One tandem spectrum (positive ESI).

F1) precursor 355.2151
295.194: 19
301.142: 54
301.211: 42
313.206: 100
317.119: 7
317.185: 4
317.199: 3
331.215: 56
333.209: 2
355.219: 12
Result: Mass differences fit C2H2O to 313.206, C2H4O2 to 295.194. Formula: undetermined. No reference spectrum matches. RT = 134 s

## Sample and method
Sample origin: Mus musculus
Sample: time: 1 year old; method: QTOF positive mode; sex: male; material: retinal tissue
Dataset: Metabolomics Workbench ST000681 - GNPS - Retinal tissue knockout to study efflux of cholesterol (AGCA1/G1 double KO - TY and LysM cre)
